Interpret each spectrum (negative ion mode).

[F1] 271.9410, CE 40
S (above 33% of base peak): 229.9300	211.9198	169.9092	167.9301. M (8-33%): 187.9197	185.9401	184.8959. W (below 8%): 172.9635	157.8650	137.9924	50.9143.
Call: Likely inorganic or metal-containing ion. Retention 185 s.

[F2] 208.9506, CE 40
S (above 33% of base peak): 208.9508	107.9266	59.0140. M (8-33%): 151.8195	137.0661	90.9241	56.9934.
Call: Likely inorganic or metal-containing ion. Retention 182 s.

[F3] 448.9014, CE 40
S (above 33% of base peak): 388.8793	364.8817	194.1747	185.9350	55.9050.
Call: Likely inorganic or metal-containing ion. Retention 182 s.

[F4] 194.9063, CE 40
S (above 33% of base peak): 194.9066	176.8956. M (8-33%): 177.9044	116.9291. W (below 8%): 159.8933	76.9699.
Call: Likely inorganic or metal-containing ion. Retention 184 s.

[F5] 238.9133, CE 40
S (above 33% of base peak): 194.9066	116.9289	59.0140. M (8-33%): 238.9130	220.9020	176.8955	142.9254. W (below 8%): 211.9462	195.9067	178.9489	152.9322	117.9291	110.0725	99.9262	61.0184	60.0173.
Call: Likely inorganic or metal-containing ion. The spectrum may be mixed. Retention 178 s.

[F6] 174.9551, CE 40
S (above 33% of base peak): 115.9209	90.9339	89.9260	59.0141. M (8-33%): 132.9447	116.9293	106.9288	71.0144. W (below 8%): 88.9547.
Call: Likely inorganic or metal-containing ion. Retention 186 s.

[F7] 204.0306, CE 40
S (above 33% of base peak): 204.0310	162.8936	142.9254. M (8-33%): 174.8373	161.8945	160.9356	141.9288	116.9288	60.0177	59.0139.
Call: Likely inorganic or metal-containing ion. Retention 180 s.

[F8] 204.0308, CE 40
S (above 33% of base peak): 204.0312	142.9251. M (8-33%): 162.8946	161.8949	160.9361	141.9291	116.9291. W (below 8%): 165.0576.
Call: Likely inorganic or metal-containing ion. Retention 170 s.

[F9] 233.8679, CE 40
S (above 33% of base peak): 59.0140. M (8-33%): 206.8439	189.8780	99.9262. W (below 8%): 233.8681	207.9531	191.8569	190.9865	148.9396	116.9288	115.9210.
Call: Likely inorganic or metal-containing ion. Retention 177 s.

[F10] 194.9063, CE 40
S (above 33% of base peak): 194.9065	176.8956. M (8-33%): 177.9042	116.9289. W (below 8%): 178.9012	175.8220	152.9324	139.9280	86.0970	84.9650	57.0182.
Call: Likely inorganic or metal-containing ion. Retention 174 s.

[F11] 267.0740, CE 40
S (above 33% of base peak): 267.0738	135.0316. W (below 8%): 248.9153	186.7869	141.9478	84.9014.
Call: Tentatively Inosine, O=c1nc[nH]c2c1ncn2C1OC(CO)C(O)C1O or a related isomer (C10H12N4O5, [M-H]-). Retention 171 s.
Peak assignments: 135.0316 = C5H3N4O- | 267.0738 = C10H11N4O5- precursor
Candidates for C10H12N4O5 [M-H]-, with the chance of each: Inosine, O=c1nc[nH]c2c1ncn2C1OC(CO)C(O)C1O, p=41% | Allopurinol riboside, OCC1OC(n2ncc3c(O)ncnc32)C(O)C1O, p=12% | something else, p=47%

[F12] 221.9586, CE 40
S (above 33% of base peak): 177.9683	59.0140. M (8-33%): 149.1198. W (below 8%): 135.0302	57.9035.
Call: Neutral losses: CO2 to 177.9683. Formula: undetermined. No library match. Retention 181 s.

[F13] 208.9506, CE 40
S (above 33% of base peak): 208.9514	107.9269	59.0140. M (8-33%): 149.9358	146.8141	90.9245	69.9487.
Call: Likely inorganic or metal-containing ion. Retention 172 s.

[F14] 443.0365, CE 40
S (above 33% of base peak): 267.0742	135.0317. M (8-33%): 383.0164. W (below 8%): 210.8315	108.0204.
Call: Neutral losses: C2H4O2 to 383.0164. Formula: undetermined. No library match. Retention 186 s.

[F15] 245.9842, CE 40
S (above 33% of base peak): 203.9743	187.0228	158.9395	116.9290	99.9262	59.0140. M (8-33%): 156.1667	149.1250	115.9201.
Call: Likely inorganic or metal-containing ion. Retention 178 s.

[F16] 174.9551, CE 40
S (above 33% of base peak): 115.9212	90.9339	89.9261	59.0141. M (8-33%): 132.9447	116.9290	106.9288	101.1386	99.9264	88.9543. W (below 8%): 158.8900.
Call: Likely inorganic or metal-containing ion. Retention 176 s.

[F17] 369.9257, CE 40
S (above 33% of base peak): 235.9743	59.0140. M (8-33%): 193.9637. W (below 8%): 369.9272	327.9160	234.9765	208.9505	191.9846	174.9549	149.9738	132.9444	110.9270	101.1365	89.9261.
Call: Likely inorganic or metal-containing ion. Retention 178 s.

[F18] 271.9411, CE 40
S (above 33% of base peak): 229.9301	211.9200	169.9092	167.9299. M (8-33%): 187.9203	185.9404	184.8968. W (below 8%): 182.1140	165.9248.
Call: Likely inorganic or metal-containing ion. Retention 175 s.

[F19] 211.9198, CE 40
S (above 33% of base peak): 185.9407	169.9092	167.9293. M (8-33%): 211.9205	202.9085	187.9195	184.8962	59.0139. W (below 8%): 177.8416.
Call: Likely inorganic or metal-containing ion. Retention 187 s.

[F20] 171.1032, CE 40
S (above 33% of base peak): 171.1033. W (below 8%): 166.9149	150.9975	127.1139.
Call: Composition C9H15O3-; not identified further. Retention 185 s.

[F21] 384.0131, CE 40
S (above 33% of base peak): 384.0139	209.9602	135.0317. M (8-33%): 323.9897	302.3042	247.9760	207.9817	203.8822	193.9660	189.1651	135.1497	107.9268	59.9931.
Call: Neutral losses: C6H8O6 to 207.9817. Formula: undetermined. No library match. Retention 177 s.

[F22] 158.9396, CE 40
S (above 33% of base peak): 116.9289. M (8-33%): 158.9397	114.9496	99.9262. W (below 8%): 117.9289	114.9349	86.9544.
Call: Likely inorganic or metal-containing ion. Retention 184 s.

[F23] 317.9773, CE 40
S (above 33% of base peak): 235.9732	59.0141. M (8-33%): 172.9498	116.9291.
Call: Likely inorganic or metal-containing ion. Retention 176 s.

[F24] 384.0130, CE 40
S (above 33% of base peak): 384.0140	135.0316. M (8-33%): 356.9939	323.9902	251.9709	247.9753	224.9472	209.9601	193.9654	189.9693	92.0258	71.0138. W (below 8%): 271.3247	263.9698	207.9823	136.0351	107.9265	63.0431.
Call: Formula: undetermined. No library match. Retention 187 s.

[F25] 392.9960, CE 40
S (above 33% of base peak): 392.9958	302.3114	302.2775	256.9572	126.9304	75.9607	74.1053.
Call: Likely inorganic or metal-containing ion. Retention 180 s.

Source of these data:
Source: Mus musculus
Mass spectrometer: Thermo Q Exactive HF hybrid Orbitrap
Sample: genotype: Shank3b knockout; material: anterior cingulate cortex; chromatography: Reversed phase; Thermo Hypersil GOLD aQ (100 x 2.1mm,1.9um); sample source: Anterior Cingulate Cortex; treatment: KO
Title: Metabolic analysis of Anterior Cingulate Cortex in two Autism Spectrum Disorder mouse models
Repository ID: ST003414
